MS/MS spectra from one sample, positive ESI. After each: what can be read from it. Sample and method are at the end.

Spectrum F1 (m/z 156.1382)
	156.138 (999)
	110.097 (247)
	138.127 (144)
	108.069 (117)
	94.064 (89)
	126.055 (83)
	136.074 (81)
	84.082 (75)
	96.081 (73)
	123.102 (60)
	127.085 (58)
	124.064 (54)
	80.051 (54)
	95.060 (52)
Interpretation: The ion is C9H18NO+. tR 0.4 min.

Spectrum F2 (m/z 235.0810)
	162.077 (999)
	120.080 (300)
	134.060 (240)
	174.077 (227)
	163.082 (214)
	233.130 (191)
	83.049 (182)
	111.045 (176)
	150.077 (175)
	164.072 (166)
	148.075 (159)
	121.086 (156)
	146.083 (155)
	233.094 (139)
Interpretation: Low-mass fragments fit 121.086 C5H13O3+, 111.045 C6H7O2+, 83.049 C5H7O+. tR 0.4 min.

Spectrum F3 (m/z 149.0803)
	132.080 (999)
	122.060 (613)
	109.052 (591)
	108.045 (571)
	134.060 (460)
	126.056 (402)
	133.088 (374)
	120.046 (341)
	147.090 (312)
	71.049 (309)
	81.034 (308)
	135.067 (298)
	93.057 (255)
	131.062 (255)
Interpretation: Low-mass fragments fit 71.049 C4H7O+. tR 0.5 min.

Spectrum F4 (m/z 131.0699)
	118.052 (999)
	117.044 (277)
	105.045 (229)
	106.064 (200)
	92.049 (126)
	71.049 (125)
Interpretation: Neutral losses: C2H4O2 to 71.049. tR 0.5 min.

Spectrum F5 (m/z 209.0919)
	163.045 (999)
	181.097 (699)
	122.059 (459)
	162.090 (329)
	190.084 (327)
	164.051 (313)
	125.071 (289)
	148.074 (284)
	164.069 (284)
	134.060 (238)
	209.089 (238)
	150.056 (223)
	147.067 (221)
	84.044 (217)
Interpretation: The ion is C10H13N2O3+. This ion alone may not settle the call. tR 0.6 min.

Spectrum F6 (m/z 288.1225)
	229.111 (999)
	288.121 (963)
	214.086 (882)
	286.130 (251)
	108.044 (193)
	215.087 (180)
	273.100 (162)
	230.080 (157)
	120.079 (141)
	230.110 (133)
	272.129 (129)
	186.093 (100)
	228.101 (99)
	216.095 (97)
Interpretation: The ion is C16H18NO4+. A better scan would help confirm this. Confidence 0.96. tR 0.7 min.
Peak assignments: 288.121 C16H18NO4+ (precursor) | 273.100 C15H15NO4+• | 230.080 C13H12NO3+ (C3H6O lost) | 229.111 C14H15NO2+• | 228.101 C14H14NO2+ (C2H4O2 lost) | 214.086 C13H12NO2+ (C3H6O2 lost) | 108.044 C6H6NO+ (C10H12O3 lost)

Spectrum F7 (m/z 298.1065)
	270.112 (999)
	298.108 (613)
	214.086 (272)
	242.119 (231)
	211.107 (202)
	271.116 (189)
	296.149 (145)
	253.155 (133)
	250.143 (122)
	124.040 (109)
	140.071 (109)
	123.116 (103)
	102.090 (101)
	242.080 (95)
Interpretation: Neutral losses: CO to 270.112. Low-mass fragments fit 140.071 C7H10NO2+, 124.040 C6H6NO2+. Candidate ion formulas, none certain: C17H16NO4+ 0.12. tR 0.8 min.

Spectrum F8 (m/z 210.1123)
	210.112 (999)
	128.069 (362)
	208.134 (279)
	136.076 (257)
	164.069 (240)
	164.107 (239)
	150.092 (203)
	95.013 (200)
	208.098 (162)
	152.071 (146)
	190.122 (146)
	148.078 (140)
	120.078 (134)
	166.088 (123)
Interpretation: The ion is C11H16NO3+. tR 0.9 min.

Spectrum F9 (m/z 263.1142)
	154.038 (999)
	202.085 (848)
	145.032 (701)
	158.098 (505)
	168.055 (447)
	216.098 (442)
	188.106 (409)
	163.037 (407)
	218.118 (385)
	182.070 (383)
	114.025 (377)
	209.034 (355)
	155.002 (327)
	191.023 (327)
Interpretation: No confident match or formula. tR 1.0 min.

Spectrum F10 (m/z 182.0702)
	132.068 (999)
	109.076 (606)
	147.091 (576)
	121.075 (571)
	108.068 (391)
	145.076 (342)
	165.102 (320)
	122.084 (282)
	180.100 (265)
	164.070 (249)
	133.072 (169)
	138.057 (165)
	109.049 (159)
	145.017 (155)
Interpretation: Low-mass fragments fit 145.076 C9H9N2+, 109.076 C6H9N2+. tR 1.0 min.

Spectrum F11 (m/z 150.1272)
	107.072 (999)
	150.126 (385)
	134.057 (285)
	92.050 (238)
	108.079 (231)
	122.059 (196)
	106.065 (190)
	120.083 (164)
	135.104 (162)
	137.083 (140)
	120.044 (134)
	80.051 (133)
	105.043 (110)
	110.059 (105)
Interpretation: Tentative composition C10H16N+. Confidence 0.59. tR 1.0 min.
Peak assignments: 150.126 C10H16N+ (precursor) | 135.104 C9H13N+• | 107.072 C7H9N+• | 106.065 C7H8N+ (C3H8 lost) | 92.050 C6H6N+ (C4H10 lost)

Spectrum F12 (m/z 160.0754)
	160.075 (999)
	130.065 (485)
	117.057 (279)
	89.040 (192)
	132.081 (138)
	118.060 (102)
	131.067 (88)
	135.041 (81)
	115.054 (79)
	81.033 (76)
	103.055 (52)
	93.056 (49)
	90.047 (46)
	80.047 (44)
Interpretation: [M+H]+ of C10H9NO; a weak lead is quinolin-4-ylmethanol, OCc1ccnc2ccccc12 or something close to it. Confidence 0.52. tR 1.0 min.
Peak assignments: 160.075 C10H10NO+ (precursor) | 132.081 C9H10N+ (CO lost) | 130.065 C9H8N+ (CH2O lost) | 117.057 C8H7N+• | 115.054 C9H7+ (CH3NO lost) | 103.055 C8H7+ (C2H3NO lost) | 93.056 C6H7N+• | 81.033 C5H5O+ (C5H5N lost)
Possible structures for C10H9NO [M+H]+ (probability): quinolin-4-ylmethanol, OCc1ccnc2ccccc12, p=44% | none of these, p=56%

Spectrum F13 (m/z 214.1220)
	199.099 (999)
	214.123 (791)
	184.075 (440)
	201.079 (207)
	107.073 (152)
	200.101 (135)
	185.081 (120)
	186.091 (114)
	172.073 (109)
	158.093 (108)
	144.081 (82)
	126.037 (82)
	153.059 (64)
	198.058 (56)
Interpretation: Neutral losses: C2H4 to 186.091. Low-mass fragments fit 144.081 C10H10N+. Candidate ion formulas, none certain: C14H16NO+ 0.40. tR 1.2 min.

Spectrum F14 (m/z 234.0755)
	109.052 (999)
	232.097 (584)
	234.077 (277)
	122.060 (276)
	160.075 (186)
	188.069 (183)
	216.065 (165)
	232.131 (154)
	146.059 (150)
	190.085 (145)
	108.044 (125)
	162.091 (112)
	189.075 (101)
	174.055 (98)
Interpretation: Tentative composition C12H12NO4+. Confidence 0.51. tR 1.2 min.
Peak assignments: 234.077 C12H12NO4+ (precursor) | 216.065 C12H10NO3+ (H2O lost) | 188.069 C11H10NO2+ (CH2O2 lost) | 174.055 C10H8NO2+ (C2H4O2 lost) | 162.091 C10H12NO+ (C2O3 lost) | 160.075 C10H10NO+ (C2H2O3 lost) | 146.059 C9H8NO+ (C3H4O3 lost) | 122.060 C7H8NO+ (C5H4O3 lost) | 109.052 C6H7NO+• | 108.044 C6H6NO+ (C6H6O3 lost)

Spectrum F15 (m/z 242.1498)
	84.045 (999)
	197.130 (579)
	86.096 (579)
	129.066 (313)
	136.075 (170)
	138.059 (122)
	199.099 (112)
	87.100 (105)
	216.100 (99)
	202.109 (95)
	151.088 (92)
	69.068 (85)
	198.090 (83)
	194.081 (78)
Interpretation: Low-mass fragments fit 129.066 C5H9N2O2+, 86.096 C5H12N+, 84.045 C4H6NO+. Possible markers: 84.045 (glutamate or glutamine fragment). tR 1.3 min.

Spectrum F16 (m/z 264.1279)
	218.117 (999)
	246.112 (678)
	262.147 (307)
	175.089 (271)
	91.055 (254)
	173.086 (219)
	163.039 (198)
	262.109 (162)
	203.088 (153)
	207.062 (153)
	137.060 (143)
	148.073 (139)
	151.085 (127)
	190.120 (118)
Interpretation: Unassigned. tR 1.3 min.

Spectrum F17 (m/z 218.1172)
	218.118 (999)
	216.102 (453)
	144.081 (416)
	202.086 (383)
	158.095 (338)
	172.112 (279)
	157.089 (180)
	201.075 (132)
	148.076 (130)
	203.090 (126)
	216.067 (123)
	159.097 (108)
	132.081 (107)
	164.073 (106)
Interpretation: The ion is C13H16NO2+. Confidence 0.97. tR 1.3 min.
Peak assignments: 218.118 C13H16NO2+ (precursor) | 202.086 C12H12NO2+ (CH4 lost) | 172.112 C12H14N+ (CH2O2 lost) | 157.089 C11H11N+• | 148.076 C9H10NO+ (C4H6O lost) | 144.081 C10H10N+ (C3H6O2 lost) | 132.081 C9H10N+ (C4H6O2 lost)

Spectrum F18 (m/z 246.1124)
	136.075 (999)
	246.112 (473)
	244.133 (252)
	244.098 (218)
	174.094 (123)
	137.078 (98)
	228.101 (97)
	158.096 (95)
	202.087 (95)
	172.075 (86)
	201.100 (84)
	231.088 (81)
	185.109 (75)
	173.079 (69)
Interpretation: Candidate ion formulas, none certain: C14H16NO3+ 0.93. The first would be C14H15NO3 as [M+H]+. Under C14H16NO3+: assigned ions: 228.101 C14H14NO2+, 202.087 C12H12NO2+, 172.075 C11H10NO+, 158.096 C11H12N+, 136.075 C8H10NO+. tR 1.4 min.

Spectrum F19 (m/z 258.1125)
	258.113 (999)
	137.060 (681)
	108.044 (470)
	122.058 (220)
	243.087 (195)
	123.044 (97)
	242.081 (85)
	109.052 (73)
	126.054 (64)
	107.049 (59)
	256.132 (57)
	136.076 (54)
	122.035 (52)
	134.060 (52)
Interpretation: Ion C15H16NO3+, likely [M+H]+ of C15H15NO3; structure open. Confidence 0.81. tR 1.4 min.
Peak assignments: 258.113 C15H16NO3+ (precursor) | 242.081 C14H12NO3+ (CH4 lost) | 137.060 C8H9O2+ (C7H7NO lost) | 136.076 C8H10NO+ (C7H6O2 lost) | 134.060 C8H8NO+ (C7H8O2 lost) | 126.054 C6H8NO2+ (C9H8O lost) | 123.044 C7H7O2+ (C8H9NO lost) | 109.052 C6H7NO+• | 108.044 C6H6NO+ (C9H10O2 lost) | 107.049 C7H7O+ (C8H9NO2 lost)

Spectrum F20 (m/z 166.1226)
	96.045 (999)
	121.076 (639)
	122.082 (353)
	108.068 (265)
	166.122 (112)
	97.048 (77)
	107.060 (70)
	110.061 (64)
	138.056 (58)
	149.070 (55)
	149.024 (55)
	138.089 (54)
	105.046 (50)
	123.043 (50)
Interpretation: The ion is C10H16NO+. Some main peaks are unassigned, so the spectrum may be mixed. tR 1.5 min.

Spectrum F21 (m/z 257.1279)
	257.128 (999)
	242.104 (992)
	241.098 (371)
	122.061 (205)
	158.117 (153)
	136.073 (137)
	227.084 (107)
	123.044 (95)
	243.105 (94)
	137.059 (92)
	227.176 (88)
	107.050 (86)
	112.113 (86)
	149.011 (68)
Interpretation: Tentative composition C15H17N2O2+. Confidence 0.59. tR 1.7 min.
Peak assignments: 257.128 C15H17N2O2+ (precursor) | 242.104 C14H14N2O2+• | 241.098 C14H13N2O2+ (CH4 lost) | 137.059 C8H9O2+ (C7H8N2 lost) | 123.044 C7H7O2+ (C8H10N2 lost) | 122.061 C7H8NO+ (C8H9NO lost) | 107.050 C7H7O+ (C8H10N2O lost)

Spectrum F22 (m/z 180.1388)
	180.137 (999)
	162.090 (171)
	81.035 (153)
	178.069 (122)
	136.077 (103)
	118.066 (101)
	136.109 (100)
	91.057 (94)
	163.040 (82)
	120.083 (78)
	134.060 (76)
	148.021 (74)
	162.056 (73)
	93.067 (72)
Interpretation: Tentative composition C11H18NO+. tR 1.7 min.

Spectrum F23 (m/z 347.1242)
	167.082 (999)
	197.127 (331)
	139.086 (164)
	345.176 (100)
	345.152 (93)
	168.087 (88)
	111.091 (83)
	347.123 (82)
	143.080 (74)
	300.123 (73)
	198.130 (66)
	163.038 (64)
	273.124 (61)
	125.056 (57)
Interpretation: Tentative composition C17H19N2O6+. Confidence 0.71. tR 1.7 min.
Peak assignments: 347.123 C17H19N2O6+ (precursor) | 273.124 C15H17N2O3+ (C2H2O3 lost) | 167.082 C8H11N2O2+ (C9H8O4 lost) | 139.086 C7H11N2O+ | 125.056 C2H9N2O4+ | 111.091 C6H11N2+

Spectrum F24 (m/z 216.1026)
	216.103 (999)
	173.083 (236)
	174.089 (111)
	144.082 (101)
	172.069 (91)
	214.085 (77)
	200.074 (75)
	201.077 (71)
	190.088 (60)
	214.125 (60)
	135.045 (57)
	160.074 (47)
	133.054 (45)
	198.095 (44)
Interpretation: Ion C13H14NO2+, likely [M+H]+ of C13H13NO2; structure open. tR 1.7 min.

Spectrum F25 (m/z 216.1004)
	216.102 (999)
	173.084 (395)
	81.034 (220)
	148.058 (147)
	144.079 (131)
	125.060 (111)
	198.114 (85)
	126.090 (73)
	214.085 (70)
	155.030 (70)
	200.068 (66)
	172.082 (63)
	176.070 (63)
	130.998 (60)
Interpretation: Low-mass fragments fit 81.034 C5H5O+. tR 1.7 min.

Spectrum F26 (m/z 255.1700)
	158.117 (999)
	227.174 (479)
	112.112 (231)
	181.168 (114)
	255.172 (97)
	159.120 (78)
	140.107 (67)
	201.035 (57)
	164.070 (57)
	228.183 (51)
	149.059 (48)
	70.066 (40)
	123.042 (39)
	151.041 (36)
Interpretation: Neutral losses: CO to 227.174, C2H2O3 to 181.168. Low-mass fragments fit 140.107 C8H14NO+, 112.112 C7H14N+. Candidate ion formulas, none certain: C13H23N2O3+ 0.39. tR 1.8 min.

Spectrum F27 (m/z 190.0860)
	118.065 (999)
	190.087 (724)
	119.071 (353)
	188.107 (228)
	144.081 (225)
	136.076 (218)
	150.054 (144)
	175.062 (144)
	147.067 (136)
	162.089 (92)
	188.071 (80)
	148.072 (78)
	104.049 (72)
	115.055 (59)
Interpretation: Ion C11H12NO2+, likely [M+H]+ of C11H11NO2; structure open. Confidence 0.84. tR 2.0 min.
Peak assignments: 190.087 C11H12NO2+ (precursor) | 175.062 C10H9NO2+• | 150.054 C8H8NO2+ (C3H4 lost) | 147.067 C9H9NO+• | 144.081 C10H10N+ (CH2O2 lost) | 136.076 C8H10NO+ (C3H2O lost) | 118.065 C8H8N+ (C3H4O2 lost) | 115.055 C9H7+ (C2H5NO2 lost) | 104.049 C7H6N+ (C4H6O2 lost)

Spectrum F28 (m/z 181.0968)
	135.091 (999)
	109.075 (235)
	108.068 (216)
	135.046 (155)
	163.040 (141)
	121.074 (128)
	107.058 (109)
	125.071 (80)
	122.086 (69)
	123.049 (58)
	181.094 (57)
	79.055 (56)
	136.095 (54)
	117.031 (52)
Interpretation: The ion is C9H13N2O2+. A better scan would help confirm this. Confidence 0.92. tR 2.5 min.
Peak assignments: 135.091 C8H11N2+ (CH2O2 lost) | 125.071 C6H9N2O+ (C3H4O lost) | 108.068 C6H8N2+• | 79.055 C6H7+ (C3H6N2O2 lost)

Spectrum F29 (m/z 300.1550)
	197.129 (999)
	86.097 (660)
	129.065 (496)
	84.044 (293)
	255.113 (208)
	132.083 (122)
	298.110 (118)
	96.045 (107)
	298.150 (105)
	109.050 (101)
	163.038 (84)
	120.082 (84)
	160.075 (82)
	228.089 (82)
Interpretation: Tentative composition C13H22N3O5+. Confidence 0.66. tR 2.5 min.
Peak assignments: 197.129 C10H17N2O2+ (C3H5NO3 lost) | 163.038 C9H7O3+ (C4H15N3O2 lost) | 160.075 C10H10NO+ (C3H12N2O4 lost) | 129.065 C5H9N2O2+ (C8H13NO3 lost) | 109.050 C3H9O4+ (C10H13N3O lost) | 96.045 C5H6NO+ | 86.097 C5H12N+ | 84.044 C4H6NO+

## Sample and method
Source given for the study: food metagenome
Mass spectrometer: maXis
Extract: ethanol
Material: food and beverage
Method: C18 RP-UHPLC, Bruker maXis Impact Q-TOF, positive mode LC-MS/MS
Data set: Global Foodomics dataset 3500
Keywords: food
